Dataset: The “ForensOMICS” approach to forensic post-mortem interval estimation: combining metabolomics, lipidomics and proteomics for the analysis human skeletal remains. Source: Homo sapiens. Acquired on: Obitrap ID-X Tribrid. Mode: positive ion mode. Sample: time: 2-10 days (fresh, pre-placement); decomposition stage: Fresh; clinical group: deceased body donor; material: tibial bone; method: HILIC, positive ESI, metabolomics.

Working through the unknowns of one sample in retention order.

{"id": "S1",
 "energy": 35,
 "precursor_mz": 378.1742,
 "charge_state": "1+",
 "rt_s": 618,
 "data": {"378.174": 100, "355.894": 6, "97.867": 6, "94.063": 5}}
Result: Ion formula probably C15H25N5NaO5+. This ion alone may not settle the call.

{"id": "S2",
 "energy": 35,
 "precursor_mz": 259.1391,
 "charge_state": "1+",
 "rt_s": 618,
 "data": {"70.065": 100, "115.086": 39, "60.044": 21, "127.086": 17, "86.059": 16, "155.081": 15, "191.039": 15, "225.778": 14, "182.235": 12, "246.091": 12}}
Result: Likely formula C10H18N4O4 ([M+H]+, ion C10H19N4O4+). Likely class: Polypeptides. Estimated probability 0.87.
Peak assignments: 155.081 = C7H11N2O2+; 127.086 = C6H11N2O+; 115.086 = C5H11N2O+; 86.059 = C4H8NO+; 70.065 = C4H8N+; 60.044 = C2H6NO+
Ranked candidates for C10H18N4O4 [M+H]+: NC(=O)C1CCCN1C(=O)CNC(=O)C(N)CO (in silico): 0.06; NCC(=O)NC(CO)C(=O)N1CCCC1C(N)=O (in silico): 0.05; something else: 0.89

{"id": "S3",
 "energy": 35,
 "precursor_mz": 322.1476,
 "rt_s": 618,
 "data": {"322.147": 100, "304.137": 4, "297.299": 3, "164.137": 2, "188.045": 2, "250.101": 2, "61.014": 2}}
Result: Ion formula probably C12H21N5NaO4+. This scan alone may not settle the call. Estimated probability 0.79.
Peak assignments: 322.147 = C12H21N5NaO4+ precursor; 304.137 = C12H19N5NaO3+; 250.101 = C9H15N4NaO3+•; 188.045 = C9H6N3O2+

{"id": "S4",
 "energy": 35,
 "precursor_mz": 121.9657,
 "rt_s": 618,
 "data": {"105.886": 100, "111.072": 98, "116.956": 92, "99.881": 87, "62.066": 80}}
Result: Reads as inorganic or metal-containing ion. Estimated probability 0.65.

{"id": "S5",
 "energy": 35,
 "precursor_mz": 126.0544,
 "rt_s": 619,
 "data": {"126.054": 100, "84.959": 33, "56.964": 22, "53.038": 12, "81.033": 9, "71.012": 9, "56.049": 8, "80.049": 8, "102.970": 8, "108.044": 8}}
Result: Likely formula C6H7NO2 ([M+H]+, ion C6H8NO2+). Estimated probability 0.80.
Peak assignments: 126.054 = C6H8NO2+ precursor; 108.044 = C6H6NO+; 81.033 = C5H5O+; 80.049 = C5H6N+; 71.012 = C3H3O2+; 56.049 = C3H6N+; 53.038 = C4H5+
Ranked candidates for C6H7NO2 [M+H]+: 7-methyl-4H-1,4-oxazepin-5-one, CC1=CC(=O)NC=CO1: 0.09; 2-methyl-4H-1,4-oxazepin-5-one, CC1=CNC(=O)C=CO1: 0.06; Cc1occc(=O)c1N (in silico): 0.04; 2-methyl-1,4-oxazepin-6-ol, CC1=CN=CC(O)=CO1: 0.03; Cc1c(N)occc1=O (in silico): 0.03; something else: 0.75

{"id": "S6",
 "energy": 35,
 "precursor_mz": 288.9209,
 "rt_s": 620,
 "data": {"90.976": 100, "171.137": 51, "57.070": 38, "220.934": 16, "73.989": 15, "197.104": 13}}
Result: No annotation.

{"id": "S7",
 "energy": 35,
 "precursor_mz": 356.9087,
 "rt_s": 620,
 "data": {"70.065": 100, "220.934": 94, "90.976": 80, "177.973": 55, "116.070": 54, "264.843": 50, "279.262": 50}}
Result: Reads as inorganic or metal-containing ion. This scan alone may not settle the call. Estimated probability 0.78.

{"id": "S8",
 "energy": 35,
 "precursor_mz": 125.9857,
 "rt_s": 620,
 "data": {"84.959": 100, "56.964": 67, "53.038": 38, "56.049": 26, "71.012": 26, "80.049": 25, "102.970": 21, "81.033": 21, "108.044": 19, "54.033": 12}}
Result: Probably not a sample metabolite as such: calcium adduct ion, CaC3H4NO2+. Estimated probability 0.60. The spectrum may be mixed.

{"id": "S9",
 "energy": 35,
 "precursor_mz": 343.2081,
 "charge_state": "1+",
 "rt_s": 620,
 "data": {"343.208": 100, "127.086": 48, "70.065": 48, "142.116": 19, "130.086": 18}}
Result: Likely formula C14H26N6O4 ([M+H]+, ion C14H27N6O4+). This scan alone may not settle the call. Estimated probability 0.77.
Peak assignments: 343.208 = C14H27N6O4+ precursor; 130.086 = C6H12NO2+; 127.086 = C6H11N2O+; 70.065 = C4H8N+

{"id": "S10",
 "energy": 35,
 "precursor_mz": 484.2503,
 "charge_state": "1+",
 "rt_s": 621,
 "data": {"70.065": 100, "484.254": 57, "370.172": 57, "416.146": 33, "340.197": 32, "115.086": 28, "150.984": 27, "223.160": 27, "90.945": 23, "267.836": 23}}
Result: No confident match or formula.

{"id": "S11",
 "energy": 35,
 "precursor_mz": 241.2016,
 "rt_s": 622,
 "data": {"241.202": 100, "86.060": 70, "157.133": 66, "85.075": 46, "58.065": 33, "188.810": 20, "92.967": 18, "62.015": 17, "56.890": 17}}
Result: Ion formula probably C12H25N4O+. Estimated probability 0.85.
Peak assignments: 241.202 = C12H25N4O+ precursor; 157.133 = C8H17N2O+; 86.060 = C4H8NO+; 85.075 = C4H9N2+; 58.065 = C3H8N+

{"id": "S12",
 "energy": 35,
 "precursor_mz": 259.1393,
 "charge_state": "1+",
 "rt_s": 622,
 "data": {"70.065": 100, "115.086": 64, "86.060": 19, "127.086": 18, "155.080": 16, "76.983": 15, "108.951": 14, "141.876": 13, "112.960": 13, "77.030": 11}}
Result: Likely formula C10H18N4O4 ([M+H]+, ion C10H19N4O4+). Likely class: Polypeptides. Estimated probability 0.86.
Peak assignments: 155.080 = C7H11N2O2+; 127.086 = C6H11N2O+; 115.086 = C5H11N2O+; 86.060 = C4H8NO+; 70.065 = C4H8N+
Ranked candidates for C10H18N4O4 [M+H]+: NC(=O)C1CCCN1C(=O)CNC(=O)C(N)CO (in silico): 0.06; NCC(=O)NC(CO)C(=O)N1CCCC1C(N)=O (in silico): 0.05; something else: 0.89

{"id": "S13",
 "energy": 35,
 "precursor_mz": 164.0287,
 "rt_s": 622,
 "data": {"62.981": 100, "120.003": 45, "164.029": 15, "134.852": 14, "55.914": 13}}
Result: Reads as inorganic or metal-containing ion. Estimated probability 0.65.

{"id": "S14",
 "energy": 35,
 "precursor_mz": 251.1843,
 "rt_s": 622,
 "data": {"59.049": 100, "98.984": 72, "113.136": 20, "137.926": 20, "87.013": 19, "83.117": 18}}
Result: Ion formula probably C12H27O5+. Some main peaks are unassigned, so the spectrum may be mixed.

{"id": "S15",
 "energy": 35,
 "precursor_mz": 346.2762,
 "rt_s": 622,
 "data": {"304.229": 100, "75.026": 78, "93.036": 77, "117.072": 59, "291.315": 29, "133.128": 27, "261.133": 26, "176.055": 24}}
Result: Neutral losses: C3H6 to 304.229. Candidate ion formulas, none certain: C19H40NO2S+ (score 0.40, explains 63%).

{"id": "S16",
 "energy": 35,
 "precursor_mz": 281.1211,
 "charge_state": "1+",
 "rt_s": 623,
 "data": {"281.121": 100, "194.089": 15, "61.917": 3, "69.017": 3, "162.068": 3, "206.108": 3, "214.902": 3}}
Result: Ion formula probably C10H18N4NaO4+. This scan alone may not settle the call.

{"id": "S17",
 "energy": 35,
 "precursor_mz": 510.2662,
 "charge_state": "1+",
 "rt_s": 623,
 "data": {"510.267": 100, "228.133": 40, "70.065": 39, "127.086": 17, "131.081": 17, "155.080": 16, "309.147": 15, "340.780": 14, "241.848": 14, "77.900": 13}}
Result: Likely formula C22H35N7O7 ([M+H]+, ion C22H36N7O7+). Likely class: Polypeptides. This scan alone may not settle the call. Estimated probability 0.77.
Peak assignments: 510.267 = C22H36N7O7+ precursor; 228.133 = C10H18N3O3+; 155.080 = C7H11N2O2+; 131.081 = C5H11N2O2+; 127.086 = C6H11N2O+; 70.065 = C4H8N+

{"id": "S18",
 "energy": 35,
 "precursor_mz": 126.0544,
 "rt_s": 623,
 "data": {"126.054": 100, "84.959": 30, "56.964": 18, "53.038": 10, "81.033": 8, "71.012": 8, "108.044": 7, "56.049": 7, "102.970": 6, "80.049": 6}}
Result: Likely formula C6H7NO2 ([M+H]+, ion C6H8NO2+).

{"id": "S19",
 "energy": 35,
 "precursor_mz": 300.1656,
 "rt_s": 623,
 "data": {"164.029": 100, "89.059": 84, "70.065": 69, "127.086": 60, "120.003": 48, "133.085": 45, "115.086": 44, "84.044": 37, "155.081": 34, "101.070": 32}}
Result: Likely formula C12H21N5O4 ([M+H]+, ion C12H22N5O4+). This scan alone may not settle the call. Estimated probability 0.92. The spectrum may be mixed.
Peak assignments: 155.081 = C7H11N2O2+; 133.085 = C6H13O3+; 127.086 = C6H11N2O+; 115.086 = C5H11N2O+; 101.070 = C4H9N2O+; 89.059 = C4H9O2+; 84.044 = C4H6NO+; 70.065 = C4H8N+
Ranked candidates for C12H21N5O4 [M+H]+: NC(=O)CCC(N)C(=O)NCC(=O)N1CCCC1C(N)=O (in silico): 0.13; something else: 0.87

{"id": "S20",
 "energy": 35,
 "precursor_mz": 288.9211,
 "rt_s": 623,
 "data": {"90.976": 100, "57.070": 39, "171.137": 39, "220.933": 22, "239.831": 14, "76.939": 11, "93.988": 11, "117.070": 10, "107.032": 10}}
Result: Unassigned.

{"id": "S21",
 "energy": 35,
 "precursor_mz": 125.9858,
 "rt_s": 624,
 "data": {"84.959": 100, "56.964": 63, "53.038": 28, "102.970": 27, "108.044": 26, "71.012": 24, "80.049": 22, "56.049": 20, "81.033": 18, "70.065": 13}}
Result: Probably not a sample metabolite as such: calcium adduct ion, CaC3H4NO2+. Estimated probability 0.60. The spectrum may be mixed.

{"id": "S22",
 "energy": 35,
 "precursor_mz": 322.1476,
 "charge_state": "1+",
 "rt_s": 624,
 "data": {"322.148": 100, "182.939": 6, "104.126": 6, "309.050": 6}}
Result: Ion formula probably C12H21N5NaO4+. This scan alone may not settle the call.

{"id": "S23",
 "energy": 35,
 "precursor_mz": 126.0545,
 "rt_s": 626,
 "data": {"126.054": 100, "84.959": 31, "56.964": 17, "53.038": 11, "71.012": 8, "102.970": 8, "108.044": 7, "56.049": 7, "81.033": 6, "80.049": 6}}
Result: Likely formula C6H7NO2 ([M+H]+, ion C6H8NO2+).

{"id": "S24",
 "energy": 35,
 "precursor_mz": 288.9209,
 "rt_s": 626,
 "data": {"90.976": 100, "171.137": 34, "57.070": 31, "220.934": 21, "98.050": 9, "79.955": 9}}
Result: No annotation.

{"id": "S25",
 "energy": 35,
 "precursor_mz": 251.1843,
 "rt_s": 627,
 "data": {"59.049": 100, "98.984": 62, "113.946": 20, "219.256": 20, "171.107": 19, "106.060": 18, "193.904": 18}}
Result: Ion formula probably C12H27O5+. This scan alone may not settle the call. Some main peaks are unassigned, so the spectrum may be mixed. The spectrum may be mixed.

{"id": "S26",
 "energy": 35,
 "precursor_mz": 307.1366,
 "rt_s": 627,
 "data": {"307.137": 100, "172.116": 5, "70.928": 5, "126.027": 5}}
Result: Ion formula C12H20N4NaO4+; adduct and structure open. This ion alone may not settle the call.

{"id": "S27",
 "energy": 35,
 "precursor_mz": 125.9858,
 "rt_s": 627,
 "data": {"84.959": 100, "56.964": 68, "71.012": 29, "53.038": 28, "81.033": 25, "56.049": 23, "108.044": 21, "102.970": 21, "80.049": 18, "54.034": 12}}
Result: Probably not a sample metabolite as such: calcium adduct ion, CaC3H4NO2+. Estimated probability 0.60. The spectrum may be mixed.

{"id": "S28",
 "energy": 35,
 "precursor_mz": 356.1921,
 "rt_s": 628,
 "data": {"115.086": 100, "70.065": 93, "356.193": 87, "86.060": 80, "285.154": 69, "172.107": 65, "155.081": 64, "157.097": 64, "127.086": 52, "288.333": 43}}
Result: Likely formula C15H25N5O5 ([M+H]+, ion C15H26N5O5+). Likely class: Polypeptides. This scan alone may not settle the call. Estimated probability 0.90.
Peak assignments: 356.193 = C15H26N5O5+ precursor; 285.154 = C12H21N4O4+; 172.107 = C7H14N3O2+; 157.097 = C7H13N2O2+; 155.081 = C7H11N2O2+; 127.086 = C6H11N2O+; 115.086 = C5H11N2O+; 86.060 = C4H8NO+; 70.065 = C4H8N+

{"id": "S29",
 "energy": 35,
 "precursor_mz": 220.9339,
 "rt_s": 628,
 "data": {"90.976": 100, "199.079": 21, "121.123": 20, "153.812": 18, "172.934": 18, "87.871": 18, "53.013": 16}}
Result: Reads as inorganic or metal-containing ion. Estimated probability 0.65.

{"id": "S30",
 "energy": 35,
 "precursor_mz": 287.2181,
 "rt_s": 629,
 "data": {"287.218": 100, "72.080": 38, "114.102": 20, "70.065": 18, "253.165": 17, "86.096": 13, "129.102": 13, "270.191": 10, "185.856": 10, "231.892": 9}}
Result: Likely formula C12H26N6O2 ([M+H]+, ion C12H27N6O2+). Likely class: Carboxylic acids and derivatives. Estimated probability 0.78.
Peak assignments: 287.218 = C12H27N6O2+ precursor; 270.191 = C12H24N5O2+; 129.102 = C6H13N2O+; 114.102 = C5H12N3+; 86.096 = C5H12N+; 72.080 = C4H10N+; 70.065 = C4H8N+

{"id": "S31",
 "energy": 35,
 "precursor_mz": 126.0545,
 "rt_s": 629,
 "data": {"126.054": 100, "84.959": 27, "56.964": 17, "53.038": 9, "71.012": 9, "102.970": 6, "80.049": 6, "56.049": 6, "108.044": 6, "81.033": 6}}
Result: Likely formula C6H7NO2 ([M+H]+, ion C6H8NO2+).

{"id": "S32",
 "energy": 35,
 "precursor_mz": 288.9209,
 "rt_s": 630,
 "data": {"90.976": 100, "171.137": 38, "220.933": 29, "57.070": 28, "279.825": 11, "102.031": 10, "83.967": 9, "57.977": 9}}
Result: No annotation.

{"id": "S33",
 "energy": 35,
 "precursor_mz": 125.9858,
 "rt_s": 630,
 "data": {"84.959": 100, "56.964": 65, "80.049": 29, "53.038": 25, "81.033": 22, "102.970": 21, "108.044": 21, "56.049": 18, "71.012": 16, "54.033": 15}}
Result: Unassigned. The spectrum may be mixed.

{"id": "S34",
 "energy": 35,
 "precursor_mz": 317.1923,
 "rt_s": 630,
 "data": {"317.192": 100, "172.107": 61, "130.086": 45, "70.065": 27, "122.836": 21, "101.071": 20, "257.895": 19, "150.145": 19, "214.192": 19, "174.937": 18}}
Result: Likely formula C12H24N6O4 ([M+H]+, ion C12H25N6O4+). This scan alone may not settle the call. Estimated probability 0.74.
Peak assignments: 317.192 = C12H25N6O4+ precursor; 172.107 = C7H14N3O2+; 130.086 = C6H12NO2+; 101.071 = C4H9N2O+; 70.065 = C4H8N+
